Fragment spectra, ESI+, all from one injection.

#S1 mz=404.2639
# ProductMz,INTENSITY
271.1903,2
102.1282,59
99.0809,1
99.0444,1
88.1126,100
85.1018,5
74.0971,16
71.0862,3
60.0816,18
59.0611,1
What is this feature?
Fragments with one fitting formula: 102.1282 C6H16N+, 88.1126 C5H14N+, 85.1018 C6H13+, 74.0971 C4H12N+, 60.0816 C3H10N+. Tentative formulas, best first: C20H38NO7+ (94% of fragment height). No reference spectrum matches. Eluted at 1820 s. Collision energy 30.

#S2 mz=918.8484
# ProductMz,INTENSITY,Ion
102.1282,31,
97.1016,2,
95.0861,4,
88.1126,100,
85.1017,5,C6H13+
83.0861,2,
81.0704,2,
74.0971,9,
71.0862,4,C5H11+
67.0550,2,
Identity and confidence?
Ion formula probably C58H112NO6+. Eluted at 1820 s. Collision energy 30.

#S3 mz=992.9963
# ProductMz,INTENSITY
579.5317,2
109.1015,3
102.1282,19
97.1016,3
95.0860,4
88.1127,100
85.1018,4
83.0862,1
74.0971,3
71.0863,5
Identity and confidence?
Fragments with one fitting formula: 102.1282 C6H16N+, 88.1127 C5H14N+. No confident formula. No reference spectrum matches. Eluted at 1821 s. Collision energy 30.

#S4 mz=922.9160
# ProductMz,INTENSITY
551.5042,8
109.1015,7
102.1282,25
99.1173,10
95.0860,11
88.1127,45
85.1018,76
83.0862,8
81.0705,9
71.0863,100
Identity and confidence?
Fragments with one fitting formula: 109.1015 C8H13+, 102.1282 C6H16N+, 99.1173 C7H15+, 95.0860 C7H11+, 88.1127 C5H14N+, 85.1018 C6H13+, 83.0862 C6H11+, 81.0705 C6H9+, 71.0863 C5H11+. No confident formula. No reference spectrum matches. Eluted at 1823 s. Collision energy 30.

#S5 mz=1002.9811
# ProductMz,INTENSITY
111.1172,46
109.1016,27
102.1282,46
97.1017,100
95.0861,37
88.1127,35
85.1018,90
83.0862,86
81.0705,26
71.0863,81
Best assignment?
Fragments with one fitting formula: 111.1172 C8H15+, 109.1016 C8H13+, 102.1282 C6H16N+, 97.1017 C7H13+, 95.0861 C7H11+, 88.1127 C5H14N+, 85.1018 C6H13+, 83.0862 C6H11+, 81.0705 C6H9+, 71.0863 C5H11+. No confident formula. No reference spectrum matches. Eluted at 1823 s. Collision energy 30.

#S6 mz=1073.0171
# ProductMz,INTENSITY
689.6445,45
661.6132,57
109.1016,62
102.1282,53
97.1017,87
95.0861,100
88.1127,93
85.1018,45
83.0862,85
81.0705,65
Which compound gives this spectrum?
Fragments with one fitting formula: 109.1016 C8H13+, 102.1282 C6H16N+, 97.1017 C7H13+, 95.0861 C7H11+, 88.1127 C5H14N+, 85.1018 C6H13+, 83.0862 C6H11+, 81.0705 C6H9+. No confident formula. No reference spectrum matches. Eluted at 1827 s. Collision energy 30.

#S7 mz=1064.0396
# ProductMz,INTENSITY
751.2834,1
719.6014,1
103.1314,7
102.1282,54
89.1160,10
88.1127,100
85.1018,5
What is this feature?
Fragments with one fitting formula: 102.1282 C6H16N+, 88.1127 C5H14N+. No confident formula. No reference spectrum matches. Eluted at 1828 s. Collision energy 30.

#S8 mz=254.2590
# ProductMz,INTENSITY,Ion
209.2013,21,C13H25N2+ (loss of C2H7N)
197.2013,46,C12H25N2+ (loss of C3H7N)
183.1856,20,C11H23N2+ (loss of C4H9N)
169.1701,21,C10H21N2+ (loss of C5H11N)
155.1543,31,C9H19N2+ (loss of C6H13N)
154.1590,100,C10H20N+ (loss of C5H12N2)
140.1432,18,C9H18N+ (loss of C6H14N2)
100.1125,49,C6H14N+ (loss of C9H18N2)
86.0970,25,C5H12N+ (loss of C10H20N2)
60.0816,18,C3H10N+ (loss of C12H22N2)
Annotation?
Ion formula probably C15H32N3+. The spectrum may be mixed. Eluted at 1829 s. Collision energy 30.

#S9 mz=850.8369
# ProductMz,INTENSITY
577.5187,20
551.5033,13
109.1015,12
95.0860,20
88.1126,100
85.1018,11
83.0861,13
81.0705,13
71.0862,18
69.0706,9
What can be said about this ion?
Fragments with one fitting formula: 109.1015 C8H13+, 95.0860 C7H11+, 88.1126 C5H14N+, 85.1018 C6H13+, 83.0861 C6H11+, 81.0705 C6H9+, 71.0862 C5H11+, 69.0706 C5H9+. No confident formula. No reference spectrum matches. Eluted at 1831 s. Collision energy 30.

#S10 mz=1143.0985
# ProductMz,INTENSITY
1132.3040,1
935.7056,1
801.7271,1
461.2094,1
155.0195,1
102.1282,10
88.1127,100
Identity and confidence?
Fragments with one fitting formula: 102.1282 C6H16N+, 88.1127 C5H14N+. No confident formula. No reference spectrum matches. Eluted at 1832 s. Collision energy 30.

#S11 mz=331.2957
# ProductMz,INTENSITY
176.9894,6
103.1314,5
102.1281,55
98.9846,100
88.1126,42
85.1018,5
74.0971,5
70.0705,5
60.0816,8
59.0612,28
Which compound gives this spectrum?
Fragments with one fitting formula: 102.1281 C6H16N+, 88.1126 C5H14N+, 74.0971 C4H12N+, 60.0816 C3H10N+, 59.0612 C2H7N2+. No confident formula. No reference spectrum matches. Eluted at 1832 s. Collision energy 30.

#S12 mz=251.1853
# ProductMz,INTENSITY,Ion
209.1649,8,
149.0234,5,
123.0806,3,
117.0913,12,C6H13O2+ (loss of C6H14O3)
102.1281,4,
98.9846,24,
72.0814,4,
70.0675,3,
59.0500,100,C3H7O+ (loss of C9H20O4)
57.0344,9,C3H5O+ (loss of C9H22O4)
Which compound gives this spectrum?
[M+H]+ of C12H26O5; a weak lead is Tetrapropylene glycol, CC(O)COC(C)COC(C)COC(C)CO or something close to it. Eluted at 1832 s. Collision energy 30.
Candidates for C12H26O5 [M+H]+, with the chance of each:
  Tetrapropylene glycol, CC(O)COC(C)COC(C)COC(C)CO 0.32
  CC(O)COCC(C)OC(C)COCC(C)O 0.07
  1-[2-[2-(2-hydroxypropoxy)propoxy]propoxy]propan-2-ol, CC(O)COCC(C)OCC(C)OCC(C)O 0.06
  3-[3-[3-(3-hydroxypropoxy)propoxy]propoxy]propan-1-ol, OCCCOCCCOCCCOCCCO 0.04
  something else 0.51

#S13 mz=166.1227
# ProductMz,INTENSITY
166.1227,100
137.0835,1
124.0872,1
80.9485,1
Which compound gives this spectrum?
Composition C10H16NO+; not identified further. Eluted at 1834 s. Collision energy 30.

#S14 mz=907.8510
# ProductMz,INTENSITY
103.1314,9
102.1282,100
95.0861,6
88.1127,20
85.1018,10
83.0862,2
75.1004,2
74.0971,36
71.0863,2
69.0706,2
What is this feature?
Ion formula probably C57H112NO6+. What was isolated is the M+1 isotope of that ion. Eluted at 1834 s. Collision energy 30.

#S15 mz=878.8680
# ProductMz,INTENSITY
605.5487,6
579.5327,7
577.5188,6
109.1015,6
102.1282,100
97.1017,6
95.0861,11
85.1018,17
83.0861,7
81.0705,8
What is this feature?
Fragments with one fitting formula: 109.1015 C8H13+, 102.1282 C6H16N+, 97.1017 C7H13+, 95.0861 C7H11+, 85.1018 C6H13+, 83.0861 C6H11+, 81.0705 C6H9+. No confident formula. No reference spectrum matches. The spectrum may be mixed. Eluted at 1834 s. Collision energy 30.

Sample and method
Organism: Homo sapiens
Mass spectrometer: Thermo Q Exactive Orbitrap
Sample: material: pancreatic cancer cells; extract: methanol/MTBE/water lipid extraction (upper MTBE phase); strain: MiaPaCa-2; chromatography: Reversed phase; Cadenza CD-C18 HPLC column (3.0 μm) 2.0 mm i.d. x 150 mm length (Imtakt, CD025)
Title: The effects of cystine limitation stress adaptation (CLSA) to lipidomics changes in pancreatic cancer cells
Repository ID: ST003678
